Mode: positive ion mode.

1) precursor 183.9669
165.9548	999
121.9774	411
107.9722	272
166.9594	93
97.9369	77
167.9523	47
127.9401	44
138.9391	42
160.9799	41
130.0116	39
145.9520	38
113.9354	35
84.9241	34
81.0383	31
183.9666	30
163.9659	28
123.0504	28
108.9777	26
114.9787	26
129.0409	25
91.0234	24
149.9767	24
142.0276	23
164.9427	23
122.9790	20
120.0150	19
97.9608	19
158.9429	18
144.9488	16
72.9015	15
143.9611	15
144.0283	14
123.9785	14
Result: Reads as inorganic or metal-containing ion. Retention time: 83 s.

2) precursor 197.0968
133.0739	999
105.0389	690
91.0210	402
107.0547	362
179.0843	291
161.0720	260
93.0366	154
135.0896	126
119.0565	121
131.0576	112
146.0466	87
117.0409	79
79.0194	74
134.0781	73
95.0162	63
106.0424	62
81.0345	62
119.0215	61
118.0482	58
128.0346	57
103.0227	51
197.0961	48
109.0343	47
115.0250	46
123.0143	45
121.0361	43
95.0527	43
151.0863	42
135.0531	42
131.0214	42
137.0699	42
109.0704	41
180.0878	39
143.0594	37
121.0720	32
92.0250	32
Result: Losses from the precursor: H2O to 179.0843. Retention time: 35 s.

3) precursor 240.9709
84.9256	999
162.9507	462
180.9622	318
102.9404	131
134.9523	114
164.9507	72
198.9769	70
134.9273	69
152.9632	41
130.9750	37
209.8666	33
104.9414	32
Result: Reads as inorganic or metal-containing ion. Retention time: 10 s.

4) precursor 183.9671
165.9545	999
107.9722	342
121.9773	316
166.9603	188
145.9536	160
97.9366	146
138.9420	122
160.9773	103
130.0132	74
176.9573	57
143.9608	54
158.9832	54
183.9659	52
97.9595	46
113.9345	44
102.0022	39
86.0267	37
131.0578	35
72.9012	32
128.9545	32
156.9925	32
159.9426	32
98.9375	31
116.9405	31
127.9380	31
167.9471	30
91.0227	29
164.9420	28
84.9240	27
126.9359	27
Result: Reads as inorganic or metal-containing ion. Retention time: 84 s.

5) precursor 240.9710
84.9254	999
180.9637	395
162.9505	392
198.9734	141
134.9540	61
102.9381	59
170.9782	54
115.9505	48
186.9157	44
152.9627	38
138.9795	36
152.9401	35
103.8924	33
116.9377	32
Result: Reads as inorganic or metal-containing ion. Retention time: 8 s.

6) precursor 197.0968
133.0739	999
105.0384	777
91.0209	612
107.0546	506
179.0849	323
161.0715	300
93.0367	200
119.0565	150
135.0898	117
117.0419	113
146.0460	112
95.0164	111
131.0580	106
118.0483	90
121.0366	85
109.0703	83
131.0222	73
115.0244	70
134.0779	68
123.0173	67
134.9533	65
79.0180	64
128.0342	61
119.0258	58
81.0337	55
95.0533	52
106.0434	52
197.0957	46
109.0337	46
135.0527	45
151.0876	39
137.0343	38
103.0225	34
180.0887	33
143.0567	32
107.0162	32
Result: Losses from the precursor: H2O to 179.0849. Ranked ion formulas (unconfirmed): C6H17N2O3S+ 0.65. If right, neutral C6H16N2O3S, [M+H]+. Under C6H17N2O3S+: fragment formulas: 179.0849 C6H15N2O2S+, 119.0258 C3H7N2OS+, 118.0483 C4H8NO3+, 105.0384 C4H9OS+, 95.0164 C2H7O2S+, 93.0367 C3H9OS+, 91.0209 C3H7OS+, 81.0337 C5H5O+, 79.0180 C5H3O+. Retention time: 36 s.

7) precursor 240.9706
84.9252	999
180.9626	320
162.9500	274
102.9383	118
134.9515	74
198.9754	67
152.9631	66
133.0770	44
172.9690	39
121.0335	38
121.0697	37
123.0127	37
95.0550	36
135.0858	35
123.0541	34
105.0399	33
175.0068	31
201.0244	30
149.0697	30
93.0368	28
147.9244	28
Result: Reads as inorganic or metal-containing ion. Retention time: 96 s.

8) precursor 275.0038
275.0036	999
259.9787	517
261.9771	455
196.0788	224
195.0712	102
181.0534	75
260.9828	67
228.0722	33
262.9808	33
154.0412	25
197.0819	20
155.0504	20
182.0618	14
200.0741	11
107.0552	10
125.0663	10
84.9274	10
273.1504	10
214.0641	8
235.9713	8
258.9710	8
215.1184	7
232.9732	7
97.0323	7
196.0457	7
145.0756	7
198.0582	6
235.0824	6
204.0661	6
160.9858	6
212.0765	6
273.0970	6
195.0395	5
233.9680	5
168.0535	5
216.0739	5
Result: Reads as inorganic or metal-containing ion. A better scan would help confirm this. Retention time: 45 s.

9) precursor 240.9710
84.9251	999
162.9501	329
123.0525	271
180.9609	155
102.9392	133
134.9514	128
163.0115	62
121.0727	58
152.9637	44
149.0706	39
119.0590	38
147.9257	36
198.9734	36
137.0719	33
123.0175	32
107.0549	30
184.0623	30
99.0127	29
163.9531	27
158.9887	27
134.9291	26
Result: Reads as inorganic or metal-containing ion. Retention time: 98 s.

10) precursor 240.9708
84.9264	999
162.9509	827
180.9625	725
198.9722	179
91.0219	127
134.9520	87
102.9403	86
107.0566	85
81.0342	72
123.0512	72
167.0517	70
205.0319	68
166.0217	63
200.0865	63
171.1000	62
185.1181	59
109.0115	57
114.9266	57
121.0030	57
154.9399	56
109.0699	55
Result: Reads as inorganic or metal-containing ion. Retention time: 95 s.

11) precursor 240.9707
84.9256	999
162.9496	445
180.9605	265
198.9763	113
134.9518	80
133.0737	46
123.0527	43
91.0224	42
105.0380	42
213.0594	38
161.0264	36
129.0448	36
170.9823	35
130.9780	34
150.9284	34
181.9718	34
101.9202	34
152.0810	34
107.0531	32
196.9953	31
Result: Reads as inorganic or metal-containing ion. Retention time: 94 s.

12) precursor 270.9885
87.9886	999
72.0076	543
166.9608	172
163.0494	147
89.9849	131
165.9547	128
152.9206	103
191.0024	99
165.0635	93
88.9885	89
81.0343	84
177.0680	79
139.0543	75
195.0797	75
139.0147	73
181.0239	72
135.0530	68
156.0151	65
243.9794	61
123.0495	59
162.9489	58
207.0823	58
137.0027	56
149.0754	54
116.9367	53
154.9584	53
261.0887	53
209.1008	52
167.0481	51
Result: Small ions: 72.0076 C2H2NO2+. Ranked ion formulas (unconfirmed): C5H9N2O7P2+ 0.10. Retention time: 72 s.

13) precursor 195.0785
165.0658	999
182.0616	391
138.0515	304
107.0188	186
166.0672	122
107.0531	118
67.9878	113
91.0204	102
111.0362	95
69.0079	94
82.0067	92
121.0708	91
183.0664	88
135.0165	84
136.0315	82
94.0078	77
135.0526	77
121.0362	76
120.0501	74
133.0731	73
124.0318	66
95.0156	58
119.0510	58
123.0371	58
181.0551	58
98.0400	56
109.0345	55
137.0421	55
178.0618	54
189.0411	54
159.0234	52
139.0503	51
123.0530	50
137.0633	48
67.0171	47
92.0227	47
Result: Losses from the precursor: CH2O to 165.0658. Retention time: 25 s.

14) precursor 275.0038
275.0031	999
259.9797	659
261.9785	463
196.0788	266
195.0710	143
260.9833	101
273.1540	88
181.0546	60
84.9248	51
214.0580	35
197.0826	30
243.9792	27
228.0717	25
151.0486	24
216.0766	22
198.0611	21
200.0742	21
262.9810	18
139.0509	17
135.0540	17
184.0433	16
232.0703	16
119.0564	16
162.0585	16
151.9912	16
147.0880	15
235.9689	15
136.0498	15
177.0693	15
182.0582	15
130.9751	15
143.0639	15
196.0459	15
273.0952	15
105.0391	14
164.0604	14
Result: Reads as inorganic or metal-containing ion. Retention time: 47 s.

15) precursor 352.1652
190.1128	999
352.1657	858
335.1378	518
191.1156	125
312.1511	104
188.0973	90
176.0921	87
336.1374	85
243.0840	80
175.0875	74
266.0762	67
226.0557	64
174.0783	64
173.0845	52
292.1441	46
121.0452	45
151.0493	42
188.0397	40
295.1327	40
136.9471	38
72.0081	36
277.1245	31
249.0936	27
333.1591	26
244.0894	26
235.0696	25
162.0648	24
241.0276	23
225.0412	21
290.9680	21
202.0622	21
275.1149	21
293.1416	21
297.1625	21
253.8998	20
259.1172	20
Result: Losses from the precursor: NH3 to 335.1378, C6H10O5 to 190.1128. Ranked ion formulas (unconfirmed): C13H27N3O6P+ 0.25. Retention time: 59 s.

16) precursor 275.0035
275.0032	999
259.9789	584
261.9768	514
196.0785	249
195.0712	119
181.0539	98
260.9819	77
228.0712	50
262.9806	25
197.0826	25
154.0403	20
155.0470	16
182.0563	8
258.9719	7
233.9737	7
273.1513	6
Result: Reads as inorganic or metal-containing ion. A better scan would help confirm this. Retention time: 41 s.

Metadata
Species: Cyanobacteria
Instrument: maXis
Preparation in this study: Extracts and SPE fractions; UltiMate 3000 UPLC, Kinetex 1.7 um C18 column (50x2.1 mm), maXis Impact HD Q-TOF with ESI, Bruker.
Method: C18 reversed phase, ESI, maXis Q-TOF
Project: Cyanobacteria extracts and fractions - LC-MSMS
